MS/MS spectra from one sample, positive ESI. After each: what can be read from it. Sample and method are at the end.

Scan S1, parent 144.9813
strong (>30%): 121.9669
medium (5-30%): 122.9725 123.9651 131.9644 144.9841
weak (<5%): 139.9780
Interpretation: Likely inorganic or metal-containing ion. Estimated probability 0.80. RT = 9.9 min

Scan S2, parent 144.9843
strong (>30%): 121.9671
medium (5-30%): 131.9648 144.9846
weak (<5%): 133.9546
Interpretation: Likely inorganic or metal-containing ion. Estimated probability 0.80. RT = 9.8 min

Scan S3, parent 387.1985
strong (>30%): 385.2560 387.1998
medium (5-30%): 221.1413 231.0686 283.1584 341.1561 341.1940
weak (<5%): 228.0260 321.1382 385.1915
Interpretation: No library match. Formula: undetermined. Precursor loses CH2O2 to 341.1940, C2H6O to 341.1561. RT = 10.3 min

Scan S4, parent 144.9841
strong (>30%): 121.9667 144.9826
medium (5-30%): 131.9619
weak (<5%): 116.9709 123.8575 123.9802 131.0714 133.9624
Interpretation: Best ion formula, uncertain: C5H2N2NaS+. A better scan would help confirm this. Some main peaks are unassigned, so the spectrum may be mixed. RT = 10.3 min

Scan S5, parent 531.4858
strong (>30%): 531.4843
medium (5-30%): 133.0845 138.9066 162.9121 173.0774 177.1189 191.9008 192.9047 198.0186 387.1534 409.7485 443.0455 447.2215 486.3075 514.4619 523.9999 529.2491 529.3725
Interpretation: Best ion formula, uncertain: C32H64N2NaO2+. This ion alone may not settle the call. RT = 9.7 min

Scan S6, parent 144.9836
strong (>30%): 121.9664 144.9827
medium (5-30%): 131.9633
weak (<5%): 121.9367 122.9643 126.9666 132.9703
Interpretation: Likely inorganic or metal-containing ion. Estimated probability 0.80. RT = 10.0 min

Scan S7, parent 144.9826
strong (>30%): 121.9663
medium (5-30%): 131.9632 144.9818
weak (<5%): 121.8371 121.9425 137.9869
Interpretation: Best ion formula, uncertain: C5H2N2NaS+. Some main peaks are unassigned, so the spectrum may be mixed. RT = 9.8 min

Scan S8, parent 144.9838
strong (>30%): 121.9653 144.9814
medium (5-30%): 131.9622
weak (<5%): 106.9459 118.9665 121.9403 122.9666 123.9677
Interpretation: Likely inorganic or metal-containing ion. Estimated probability 0.80. RT = 10.1 min

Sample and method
Organism: Homo sapiens
Instrument: maXis
Study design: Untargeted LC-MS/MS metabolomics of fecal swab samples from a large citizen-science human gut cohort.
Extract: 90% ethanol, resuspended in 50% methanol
Clinical group: unhealthy (not otherwise specified)
Material: feces
Data set: AmericanGut3K dataset
